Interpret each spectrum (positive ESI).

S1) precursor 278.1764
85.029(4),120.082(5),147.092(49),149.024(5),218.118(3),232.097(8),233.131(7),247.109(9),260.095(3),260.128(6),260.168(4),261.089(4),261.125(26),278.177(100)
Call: Ion formula probably C16H24NO3+. It comes off at 3.5 min.

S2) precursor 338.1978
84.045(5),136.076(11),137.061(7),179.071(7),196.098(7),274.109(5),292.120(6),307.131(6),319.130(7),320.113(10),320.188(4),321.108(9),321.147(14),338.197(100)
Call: Ion formula C18H28NO5+; adduct and structure open. This scan alone may not settle the call. It comes off at 3.6 min.

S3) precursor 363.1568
83.050(5) C5H7O+,124.113(6) C8H14N+,303.135(23) C16H19N2O4+,317.109(7),317.151(10) C17H21N2O4+,318.101(5),331.130(49) C17H19N2O5+,332.131(6),332.187(24),345.107(11),345.147(27) C18H21N2O5+,346.137(7),346.170(6),363.157(100) C18H23N2O6+ (precursor)
Call: C18H23N2O6+; most likely C18H22N2O6 as [M+H]+. No structure assigned. This scan alone may not settle the call. It comes off at 3.6 min.

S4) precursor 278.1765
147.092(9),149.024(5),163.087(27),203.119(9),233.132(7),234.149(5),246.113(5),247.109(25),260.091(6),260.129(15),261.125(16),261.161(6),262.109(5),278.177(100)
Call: Ion formula probably C16H24NO3+. It comes off at 3.7 min.

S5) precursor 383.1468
70.066(26) C4H8N+,95.050(25) C6H7O+,110.061(25) C6H8NO+,276.125(24) C15H18NO4+,319.127(29) C13H21NO8+•,320.116(43) C16H18NO6+,337.138(34),338.127(27),347.122(25),348.109(43) C17H18NO7+,351.121(36) C16H19N2O7+,365.135(84),366.118(51),383.147(100) C17H23N2O8+ (precursor)
Call: Ion formula probably C17H23N2O8+. This scan alone may not settle the call. It comes off at 3.5 min.

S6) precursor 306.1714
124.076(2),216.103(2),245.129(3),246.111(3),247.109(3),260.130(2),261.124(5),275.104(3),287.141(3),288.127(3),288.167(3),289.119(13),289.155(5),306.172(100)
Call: Ion formula probably C17H24NO4+. It comes off at 3.5 min.

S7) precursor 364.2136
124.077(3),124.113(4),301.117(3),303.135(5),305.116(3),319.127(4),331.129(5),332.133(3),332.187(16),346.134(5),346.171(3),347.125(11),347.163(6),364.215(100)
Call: Ion formula probably C20H30NO5+. This scan alone may not settle the call. It comes off at 3.6 min.

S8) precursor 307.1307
104.054(9),147.048(8),164.074(11),247.108(8),257.092(6),261.123(11),262.108(9) C14H16NO4+,275.106(9),275.138(7),289.119(29) C15H17N2O4+,289.156(12),290.104(13) C15H16NO5+,290.142(7),307.130(100) C15H19N2O5+ (precursor)
Call: Ion formula C15H19N2O5+; adduct and structure open. This scan alone may not settle the call. It comes off at 3.7 min.

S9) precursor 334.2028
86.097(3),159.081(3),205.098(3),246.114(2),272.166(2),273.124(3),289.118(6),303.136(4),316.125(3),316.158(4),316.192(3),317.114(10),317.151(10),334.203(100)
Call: Ion formula probably C19H28NO4+. It comes off at 3.6 min.

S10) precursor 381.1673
120.082(12) C8H10N+,144.066(12) C6H10NO3+,290.104(11) C15H16NO5+,317.108(13),318.100(11) C16H16NO6+,321.107(11),335.121(14),336.112(11),346.094(13),363.114(35),363.161(27),364.101(19),364.143(25) C18H22NO7+,381.169(100) C18H25N2O7+ (precursor)
Call: C18H25N2O7+; most likely C18H24N2O7 as [M+H]+. No structure assigned. This scan alone may not settle the call. It comes off at 3.6 min.

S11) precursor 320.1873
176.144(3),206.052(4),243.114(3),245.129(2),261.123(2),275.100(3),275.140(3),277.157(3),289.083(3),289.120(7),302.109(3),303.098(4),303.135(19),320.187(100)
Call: Reads as metal adduct ion. It comes off at 3.6 min.

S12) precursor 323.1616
124.077(7) C7H10NO+,246.114(6) C14H16NO3+,261.125(6) C14H17N2O3+,262.111(6),273.124(6) C15H17N2O3+,277.118(9),278.105(7) C14H16NO5+,291.099(41),291.135(8) C15H19N2O4+,305.113(19),305.151(28) C16H21N2O4+,306.099(10),306.136(12) C16H20NO5+,323.163(100) C16H23N2O5+ (precursor)
Call: C16H23N2O5+; most likely C16H22N2O5 as [M+H]+. No structure assigned. Likely class: Carboxylic acids and derivatives. This scan alone may not settle the call. It comes off at 3.6 min.
Candidates for C16H22N2O5 [M+H]+, with the chance of each: COC(=O)C(N)CCC(=O)NC(Cc1ccccc1)C(=O)OC (in silico) (17%); none of these (83%)

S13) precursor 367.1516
74.007(15),86.098(14) C5H12N+,122.010(27) C2H4NO5+,124.077(13) C7H10NO+,144.066(20) C6H10NO3+,191.050(14),303.133(15) C13H21NO7+•,304.121(17) C16H18NO5+,321.107(13),332.117(17),349.102(20),349.142(52) C17H21N2O6+,350.129(34),367.152(100) C17H23N2O7+ (precursor)
Call: C17H23N2O7+; most likely C17H22N2O7 as [M+H]+. No structure assigned. This scan alone may not settle the call. It comes off at 3.4 min.

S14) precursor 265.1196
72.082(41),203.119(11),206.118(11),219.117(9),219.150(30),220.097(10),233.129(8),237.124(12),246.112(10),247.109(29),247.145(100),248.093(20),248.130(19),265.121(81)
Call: Ion formula C13H17N2O4+; adduct and structure open. May be an in-source fragment. It comes off at 3.5 min.

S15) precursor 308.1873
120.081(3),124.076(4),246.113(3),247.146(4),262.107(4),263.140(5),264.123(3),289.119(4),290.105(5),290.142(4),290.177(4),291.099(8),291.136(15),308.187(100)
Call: Ion formula C17H26NO4+; adduct and structure open. This scan alone may not settle the call. It comes off at 3.6 min.

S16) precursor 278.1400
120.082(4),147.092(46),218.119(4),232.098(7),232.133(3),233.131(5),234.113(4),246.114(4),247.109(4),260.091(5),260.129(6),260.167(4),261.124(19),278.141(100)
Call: Ion formula C15H20NO4+; adduct and structure open. This scan alone may not settle the call. It comes off at 3.5 min.

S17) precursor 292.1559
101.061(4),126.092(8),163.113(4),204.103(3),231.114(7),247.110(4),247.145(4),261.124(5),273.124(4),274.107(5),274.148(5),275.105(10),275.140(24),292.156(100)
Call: Ion formula C16H22NO4+; adduct and structure open. This scan alone may not settle the call. It comes off at 3.6 min.

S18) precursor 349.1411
201.093(6) C13H13O2+,286.111(7) C16H16NO4+,287.141(16) C16H19N2O3+,289.119(10) C15H17N2O4+,303.133(15),305.152(11) C16H21N2O4+,317.114(8) C16H17N2O5+,331.088(8),331.129(31),331.167(14),332.112(16),332.151(9),332.189(11),349.141(100) C17H21N2O6+ (precursor)
Call: Ion formula C17H21N2O6+; adduct and structure open. This scan alone may not settle the call. It comes off at 3.5 min.

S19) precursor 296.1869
84.045(29) C4H6NO+,103.040(5) C4H7O3+,120.082(100) C8H10N+,121.085(21),130.051(10) C5H8NO3+,131.049(5) C9H7O+,136.076(7) C8H10NO+,149.060(4),166.087(51) C9H12NO2+,167.091(12),186.092(8),232.098(9),278.103(11),296.186(42) C16H26NO4+ (precursor)
Call: C16H26NO4+; most likely C16H25NO4 as [M+H]+. No structure assigned. It comes off at 3.5 min.

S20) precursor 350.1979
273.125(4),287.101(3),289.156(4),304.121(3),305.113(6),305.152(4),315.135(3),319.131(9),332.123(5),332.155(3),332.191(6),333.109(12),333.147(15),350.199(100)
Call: No formula scored well. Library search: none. It comes off at 3.4 min.

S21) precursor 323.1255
124.077(10) C7H10NO+,246.114(12) C14H16NO3+,260.093(10) C14H14NO4+,273.125(13),277.118(15),277.156(8),278.104(14) C14H16NO5+,291.099(66) C14H15N2O5+,291.135(13),305.114(35) C15H17N2O5+,305.151(42),306.099(16) C15H16NO6+,306.136(20),323.124(100) C15H19N2O6+ (precursor)
Call: Ion formula probably C15H19N2O6+. It comes off at 3.6 min.

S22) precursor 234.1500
136.076(2) C8H10NO+,174.129(2) C12H16N+,175.089(2),188.004(4),188.108(2) C12H14NO+,189.091(1),189.106(2),202.124(3) C13H16NO+,203.083(1),216.102(2),216.139(1),217.100(4),217.134(3),234.150(100) C14H20NO2+ (precursor)
Call: Ion formula C14H20NO2+; adduct and structure open. It comes off at 3.5 min.

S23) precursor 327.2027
70.066(6),86.061(5),87.045(5) C4H7O2+,88.040(5),89.061(100) C4H9O2+,103.040(5) C4H7O3+,133.087(44),136.077(5),177.113(10) C8H17O4+,292.119(5),309.108(6),309.146(7),310.129(8),327.199(26)
Call: Tentatively heptaethylene glycol, OCCOCCOCCOCCOCCOCCOCCO (C14H30O8, [M+H]+). This scan alone may not settle the call. It comes off at 3.5 min.
Candidates for C14H30O8 [M+H]+, with the chance of each: heptaethylene glycol, OCCOCCOCCOCCOCCOCCOCCO (68%); none of these (32%)

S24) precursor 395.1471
120.082(24) C8H10N+,124.076(22) C7H10NO+,317.114(20) C16H17N2O5+,331.128(30) C14H21NO8+•,332.116(25) C17H18NO6+,335.124(18),349.140(28) C17H21N2O6+,350.126(21) C17H20NO7+,359.121(28),377.096(18),377.135(78) C18H21N2O7+,377.175(25),378.119(43),395.146(100) C18H23N2O8+ (precursor)
Call: Ion formula probably C18H23N2O8+. This scan alone may not settle the call. It comes off at 3.4 min.

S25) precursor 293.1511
84.046(5) C4H6NO+,104.054(10),136.076(4) C8H10NO+,147.048(7),164.075(12),206.118(11) C12H16NO2+,231.151(6) C14H19N2O+,247.111(4),247.146(7) C14H19N2O2+,275.104(7),275.141(18) C15H19N2O3+,276.090(5),276.125(7) C15H18NO4+,293.152(100) C15H21N2O4+ (precursor)
Call: Ion formula probably C15H21N2O4+. It comes off at 3.3 min.

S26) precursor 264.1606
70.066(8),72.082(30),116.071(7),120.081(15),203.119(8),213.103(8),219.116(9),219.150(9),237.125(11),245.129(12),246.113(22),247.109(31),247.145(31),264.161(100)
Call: C15H22NO3+; most likely C15H21NO3 as [M+H]+. No structure assigned. It comes off at 3.4 min.

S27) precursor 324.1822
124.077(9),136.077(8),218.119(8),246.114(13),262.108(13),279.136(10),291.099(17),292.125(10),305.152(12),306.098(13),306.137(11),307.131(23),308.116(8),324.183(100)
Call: Ion formula C17H26NO5+; adduct and structure open. Another ion of the same compound would help confirm this. It comes off at 3.6 min.

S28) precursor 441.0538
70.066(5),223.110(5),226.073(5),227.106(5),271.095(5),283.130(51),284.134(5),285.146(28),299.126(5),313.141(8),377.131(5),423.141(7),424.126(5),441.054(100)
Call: By mass alone: 70.066 C4H8N+. No formula scored well. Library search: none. It comes off at 3.4 min.

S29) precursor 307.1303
124.077(6) C7H10NO+,218.119(5) C13H16NO2+,244.098(5) C14H14NO3+,245.129(6) C14H17N2O2+,247.109(5) C13H15N2O3+,261.124(12) C14H17N2O3+,262.106(8),263.141(6) C14H19N2O3+,275.104(10) C14H15N2O4+,289.120(29) C15H17N2O4+,289.156(12),290.105(10) C15H16NO5+,290.143(6),307.131(100) C15H19N2O5+ (precursor)
Call: Ion formula probably C15H19N2O5+. It comes off at 3.5 min.

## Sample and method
Source given for the study: environmental samples
Material: algae extract 45% in marine DOM
Extract: PPL solid-phase extraction
Method: laboratory 12
Project: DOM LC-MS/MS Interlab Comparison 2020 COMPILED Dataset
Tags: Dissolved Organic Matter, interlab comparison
